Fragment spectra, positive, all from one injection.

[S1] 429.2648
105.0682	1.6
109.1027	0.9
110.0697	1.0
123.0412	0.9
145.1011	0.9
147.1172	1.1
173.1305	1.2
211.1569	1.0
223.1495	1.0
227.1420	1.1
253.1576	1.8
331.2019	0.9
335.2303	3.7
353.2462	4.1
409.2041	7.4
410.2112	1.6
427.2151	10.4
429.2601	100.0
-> Composition C24H38NaO5+; not identified further. This scan alone may not settle the call. Eluted at 309 s.

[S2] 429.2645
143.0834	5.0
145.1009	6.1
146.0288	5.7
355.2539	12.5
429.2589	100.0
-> Best ion formula, uncertain: C24H38NaO5+. This scan alone may not settle the call. Eluted at 293 s.

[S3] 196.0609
80.0488	64.4 [C5H6N+]
81.0506	5.3
107.0479	10.2 [C7H7O+]
108.0428	100.0 [C6H6NO+]
135.0425	4.2 [C8H7O2+]
136.0373	41.7 [C7H6NO2+]
-> [M+H]+ of C9H9NO4, probably N-Acetyl Mesalazine, CC(=O)Nc1ccc(O)c(C(=O)O)c1. Likely class: Benzene and substituted derivatives. Confidence 0.83. Eluted at 176 s.
Chance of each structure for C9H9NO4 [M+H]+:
- 83% N-Acetyl Mesalazine, CC(=O)Nc1ccc(O)c(C(=O)O)c1
- 17% not listed

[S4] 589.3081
195.0975	7.9
343.1613	10.6 [C19H23N2O4+]
346.1919	7.7 [C15H28N3O6+]
348.2055	25.1 [C22H26N3O+]
392.1972	19.0 [C28H26NO+]
405.1978	7.2 [C21H29N2O6+]
406.2138	15.7 [C29H28NO+]
421.2385	24.1 [C21H33N4O5+]
422.2373	6.4 [C25H32N3O3+]
447.2149	9.8
449.1631	6.1 [C25H25N2O6+]
464.2170	100.0 [C31H30NO3+]
465.2254	79.1
466.2345	14.6 [C31H32NO3+]
467.2284	11.3
569.3701	8.3
587.2896	7.2
589.3092	11.5
-> Ion C33H41N4O6+, likely [M+H]+ of C33H40N4O6; structure open. Likely class: Tetrapyrroles and derivatives. Confidence 0.82. Eluted at 293 s.
Chance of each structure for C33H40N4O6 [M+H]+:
- 13% CC=C1C(=CC2=NC(=Cc3[nH]c(CC4NC(=O)C(CC)=C4C)c(C)c3CCC(=O)O)C(CCC(=O)O)=C2C)NC(=O)C1C (in silico)
- 87% not listed

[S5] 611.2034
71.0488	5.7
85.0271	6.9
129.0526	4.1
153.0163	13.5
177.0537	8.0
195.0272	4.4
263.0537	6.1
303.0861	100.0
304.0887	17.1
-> Tentatively Hesperidin, COc1ccc(C2CC(=O)c3c(O)cc(OC4OC(COC5OC(C)C(O)C(O)C5O)C(O)C(O)C4O)cc3O2)cc1O or a related isomer (C28H34O15, [M+H]+). Eluted at 236 s.

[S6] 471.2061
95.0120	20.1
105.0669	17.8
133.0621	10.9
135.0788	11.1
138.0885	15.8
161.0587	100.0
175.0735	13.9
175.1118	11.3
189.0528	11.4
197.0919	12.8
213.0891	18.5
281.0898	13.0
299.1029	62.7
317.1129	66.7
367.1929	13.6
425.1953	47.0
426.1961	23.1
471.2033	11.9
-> Tentatively Limonin, CC1(C)OC2CC(=O)OCC23C1CC(=O)C1(C)C3CCC2(C)C(c3ccoc3)OC(=O)C3OC321 or a related isomer (C26H30O8, [M+H]+). Eluted at 215 s.

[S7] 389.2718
105.0690	39.8 [C8H9+]
119.0843	42.9 [C9H11+]
131.0836	44.4 [C10H11+]
133.0995	45.8 [C10H13+]
143.0845	48.5 [C11H11+]
145.0999	53.4 [C11H13+]
157.1000	65.8 [C12H13+]
159.1149	40.7 [C12H15+]
169.0997	40.6 [C13H13+]
171.1155	39.0 [C13H15+]
183.1156	50.4 [C14H15+]
197.1307	47.6 [C15H17+]
199.1465	40.5 [C15H19+]
209.1312	43.3 [C16H17+]
227.1420	42.6 [C16H19O+]
317.2245	44.5 [C24H29+]
335.2360	76.5 [C24H31O+]
353.2458	100.0 [C24H33O2+]
-> [M+H-H2O]+ of C24H38O5, probably 7-Ketodeoxycholic acid, CC(CCC(=O)O)C1CCC2C3C(=O)CC4CC(O)CCC4(C)C3CC(O)C12C. Likely class: Steroids and steroid derivatives. Confidence 0.73. Eluted at 309 s.
Chance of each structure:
- 73% 7-Ketodeoxycholic acid, CC(CCC(=O)O)C1CCC2C3C(=O)CC4CC(O)CCC4(C)C3CC(O)C12C as [M+H-H2O]+
- 4% 9(11),(5beta)-Cholenic acid-3alpha-ol-12-one, CC(CCC(=O)O)C1CCC2C3CCC4CC(O)CCC4(C)C3=CC(=O)C12C as [M+H]+
- 23% not listed

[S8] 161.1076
89.0371	11.5 [C7H5+]
90.0452	6.4
91.0531	31.2 [C7H7+]
103.0515	9.0
105.0435	5.1 [C6H5N2+]
115.0529	100.0 [C9H7+]
116.0590	33.4
117.0568	56.8 [C8H7N+•]
118.0603	7.5
127.0525	23.1
128.0502	9.6
129.0553	8.2
142.0632	12.2
143.0712	95.7 [C10H9N+•]
144.0789	45.8 [C10H10N+]
145.0797	4.5
155.0592	25.6
-> [M+H]+ of C10H12N2, probably Tryptamine, NCCc1c[nH]c2ccccc12. Likely class: Indoles and derivatives. Confidence 0.78. Eluted at 162 s.
Chance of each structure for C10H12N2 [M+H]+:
- 78% Tryptamine, NCCc1c[nH]c2ccccc12
- 22% not listed

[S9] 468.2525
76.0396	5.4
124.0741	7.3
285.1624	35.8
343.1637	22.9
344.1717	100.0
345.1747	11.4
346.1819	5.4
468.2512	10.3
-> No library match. Tentative formulas, best first: C26H34N3O5+, score 0.39. Low-mass fragments fit 76.0396 C2H6NO2+. Eluted at 250 s.

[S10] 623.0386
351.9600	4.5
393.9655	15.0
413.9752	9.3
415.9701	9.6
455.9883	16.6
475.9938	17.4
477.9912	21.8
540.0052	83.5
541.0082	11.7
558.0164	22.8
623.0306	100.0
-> Reads as inorganic or metal-containing ion. This scan alone may not settle the call. Confidence 0.78. Eluted at 162 s.

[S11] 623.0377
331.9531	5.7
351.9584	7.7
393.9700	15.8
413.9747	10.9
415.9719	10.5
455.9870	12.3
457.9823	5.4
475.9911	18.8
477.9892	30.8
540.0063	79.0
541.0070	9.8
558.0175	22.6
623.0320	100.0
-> Reads as inorganic or metal-containing ion. This scan alone may not settle the call. Confidence 0.78. Eluted at 131 s.

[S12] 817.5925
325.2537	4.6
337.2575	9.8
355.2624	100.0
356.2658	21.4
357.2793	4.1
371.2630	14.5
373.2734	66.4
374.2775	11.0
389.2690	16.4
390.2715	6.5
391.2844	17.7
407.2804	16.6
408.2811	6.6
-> Best ion formula, uncertain: C48H81O10+. Another ion of the same compound would help confirm this. Eluted at 292 s.

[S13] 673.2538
201.0347	2.9 [C6H10NaO6+]
203.0505	65.4 [C6H12NaO6+]
204.0592	6.1
397.1635	3.1
401.2039	2.7
415.1831	3.3 [C25H28NaO4+]
449.1963	14.6
450.1902	3.8
493.1817	19.0
494.1817	7.8
511.1890	3.6 [C26H32NaO9+]
611.2401	2.7 [C31H40NaO11+]
617.2728	2.8
629.2578	10.2
630.2615	5.2
673.2452	100.0 [C32H42NaO14+ (precursor)]
-> Tentatively CC1(C)OC2CC(=O)OCC23C1CC(=O)C1(C)C3CCC(C)(C(OC2OC(CO)C(O)C(O)C2O)c2ccoc2)C12OC2C(=O)O or a related isomer (C32H42O14, [M+Na]+). Likely class: Prenol lipids. Confidence 0.55. Eluted at 217 s.
Chance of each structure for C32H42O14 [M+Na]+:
- 55% CC1(C)OC2CC(=O)OCC23C1CC(=O)C1(C)C3CCC(C)(C(OC2OC(CO)C(O)C(O)C2O)c2ccoc2)C12OC2C(=O)O
- 6% Ichangin 4-glucoside, CC(C)(O)C1CC(=O)C2(C)C(CCC3(C)C(c4ccoc4)OC(=O)C4OC432)C12COC(=O)CC2OC1OC(CO)C(O)C(O)C1O
- 4% CC(C)(OC1OC(CO)C(O)C(O)C1O)C1CC(=O)C2(C)C(CCC3(C)C(c4ccoc4)OC(=O)C4OC432)C12COC(=O)CC2O
- 4% CC(C)(O)C1CC(=O)C2(C)C(CCC3(C)C(OC4OC(CO)C(O)C(O)C4O)(c4ccoc4)OC(=O)C4OC423)C1(C)C=CC(=O)O
- 31% not listed

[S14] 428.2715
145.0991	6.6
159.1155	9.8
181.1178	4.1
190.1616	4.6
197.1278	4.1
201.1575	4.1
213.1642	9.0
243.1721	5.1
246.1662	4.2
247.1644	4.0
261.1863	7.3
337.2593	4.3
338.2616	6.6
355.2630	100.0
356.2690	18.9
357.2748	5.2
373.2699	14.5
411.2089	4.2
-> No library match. No confident formula. Low-mass fragments fit 159.1155 C12H15+, 145.0991 C11H13+. Eluted at 290 s.

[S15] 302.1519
70.0648	10.3 [C4H8N+]
86.0957	7.1 [C5H12N+]
106.0641	4.6 [C7H8N+]
114.0535	5.5 [C5H8NO2+]
115.0525	11.8 [C9H7+]
116.0698	17.2 [C5H10NO2+]
117.0578	11.2
130.0632	39.9 [C9H8N+]
132.0790	86.3 [C9H10N+]
133.0837	15.1
142.0646	33.7 [C10H8N+]
143.0712	7.7
144.0790	15.5 [C10H10N+]
159.0906	100.0 [C10H11N2+]
160.0940	10.4
170.0592	27.8 [C11H8NO+]
171.0624	7.7
-> Likely trp-pro, NC(Cc1c[nH]c2ccccc12)C(=O)N1CCCC1C(=O)O or a close isomer (C16H19N3O3, [M+H]+). Likely class: Carboxylic acids and derivatives. Confidence 0.83. Eluted at 197 s.
Chance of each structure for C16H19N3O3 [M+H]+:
- 83% trp-pro, NC(Cc1c[nH]c2ccccc12)C(=O)N1CCCC1C(=O)O
- 17% not listed

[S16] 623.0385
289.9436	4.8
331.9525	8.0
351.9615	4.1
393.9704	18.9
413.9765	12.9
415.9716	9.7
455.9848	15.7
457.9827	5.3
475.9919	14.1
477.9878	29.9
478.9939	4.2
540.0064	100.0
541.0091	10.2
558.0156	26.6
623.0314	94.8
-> Reads as inorganic or metal-containing ion. This scan alone may not settle the call. Confidence 0.78. Eluted at 227 s.

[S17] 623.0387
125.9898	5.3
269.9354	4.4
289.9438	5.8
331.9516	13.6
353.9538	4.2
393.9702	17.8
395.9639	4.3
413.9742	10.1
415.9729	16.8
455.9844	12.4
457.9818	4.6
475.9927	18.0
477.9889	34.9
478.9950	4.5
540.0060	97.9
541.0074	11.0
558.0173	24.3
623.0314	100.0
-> Reads as inorganic or metal-containing ion. This scan alone may not settle the call. Confidence 0.78. Eluted at 259 s.

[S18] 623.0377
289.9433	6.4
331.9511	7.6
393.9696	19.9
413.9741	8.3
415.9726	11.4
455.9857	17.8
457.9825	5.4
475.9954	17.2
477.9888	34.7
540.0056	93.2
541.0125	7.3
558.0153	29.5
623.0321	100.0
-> Reads as inorganic or metal-containing ion. This scan alone may not settle the call. Confidence 0.78. Eluted at 100 s.

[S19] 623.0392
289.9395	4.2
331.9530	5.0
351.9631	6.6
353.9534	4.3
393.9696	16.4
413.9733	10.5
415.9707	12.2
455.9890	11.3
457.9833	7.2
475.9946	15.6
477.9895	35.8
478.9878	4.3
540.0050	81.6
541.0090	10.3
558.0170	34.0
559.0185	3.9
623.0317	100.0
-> Reads as inorganic or metal-containing ion. This scan alone may not settle the call. Confidence 0.78. Eluted at 322 s.

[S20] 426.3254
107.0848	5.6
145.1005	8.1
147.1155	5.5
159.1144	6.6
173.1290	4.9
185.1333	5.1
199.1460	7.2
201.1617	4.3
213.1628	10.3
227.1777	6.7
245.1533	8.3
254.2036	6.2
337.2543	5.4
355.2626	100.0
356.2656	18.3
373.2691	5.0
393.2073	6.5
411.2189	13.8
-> Composition C24H44NO5+; not identified further. Eluted at 330 s.

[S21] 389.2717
95.0840	34.8 [C7H11+]
105.0689	38.0 [C8H9+]
119.0841	38.2 [C9H11+]
133.0993	57.0 [C10H13+]
143.0847	40.5 [C11H11+]
145.1001	58.0 [C11H13+]
157.0997	54.3 [C12H13+]
159.1152	41.5 [C12H15+]
197.1308	44.0 [C15H17+]
199.1470	35.4 [C15H19+]
209.1308	43.5 [C16H17+]
211.1468	38.1 [C16H19+]
225.1624	38.3 [C17H21+]
227.1415	36.8 [C16H19O+]
235.1469	39.0
317.2244	40.7 [C24H29+]
335.2359	98.6 [C24H31O+]
353.2471	100.0
-> Composition C24H37O4+; not identified further. Likely class: Steroids and steroid derivatives. Confidence 1.00. Eluted at 308 s.

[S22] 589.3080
299.1393	7.7 [C22H19O+]
333.1839	4.9 [C23H25O2+]
343.1659	4.6 [C24H23O2+]
346.1885	7.4 [C22H24N3O+]
348.2093	25.9 [C15H30N3O6+]
349.2021	6.6 [C14H29N4O6+]
392.1938	5.0
393.1998	5.2
405.2065	6.8 [C20H29N4O5+]
406.2076	13.3 [C24H28N3O3+]
421.2328	24.4
422.2362	7.1
447.2130	10.8 [C28H31O5+]
462.2030	7.2 [C31H28NO3+]
464.2205	100.0 [C31H30NO3+]
465.2255	77.1
466.2281	41.9 [C26H32N3O5+]
467.2381	10.9
-> Ion C33H41N4O6+, likely [M+H]+ of C33H40N4O6; structure open. Likely class: Tetrapyrroles and derivatives. Confidence 0.86. Eluted at 291 s.
Chance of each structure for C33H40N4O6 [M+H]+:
- 13% CC=C1C(=CC2=NC(=Cc3[nH]c(CC4NC(=O)C(CC)=C4C)c(C)c3CCC(=O)O)C(CCC(=O)O)=C2C)NC(=O)C1C (in silico)
- 87% not listed

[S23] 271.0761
96.0429	16.6 [C5H6NO+]
112.0204	5.6 [C5H6NS+]
140.0149	100.0 [C6H6NOS+]
141.0181	5.3
142.0101	4.1
149.0041	5.7 [C8H5OS+]
166.0309	13.4 [C8H8NOS+]
-> [M+H]+ of C11H14N2O4S, probably 3-(Cystein-S-yl)paracetamol, CC(=O)Nc1ccc(O)c(SCC(N)C(=O)O)c1. Likely class: Carboxylic acids and derivatives. Confidence 0.73. Eluted at 97 s.
Chance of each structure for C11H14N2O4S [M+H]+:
- 73% 3-(Cystein-S-yl)paracetamol, CC(=O)Nc1ccc(O)c(SCC(N)C(=O)O)c1
- 4% CC(=O)Nc1ccc(O)cc1SCC(N)C(=O)O
- 23% not listed

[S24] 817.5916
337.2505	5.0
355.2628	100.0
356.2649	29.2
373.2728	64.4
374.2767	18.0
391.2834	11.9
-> Composition C48H81O10+; not identified further. Eluted at 290 s.

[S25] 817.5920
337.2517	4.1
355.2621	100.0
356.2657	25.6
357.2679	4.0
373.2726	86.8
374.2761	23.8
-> Composition C48H81O10+; not identified further. Eluted at 329 s.

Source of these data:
Sample origin: Homo sapiens
MS platform: maXis
Clinical group: Crohn's disease
Material: feces
Dataset: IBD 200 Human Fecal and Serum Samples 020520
Keywords: human, fecal, IBD
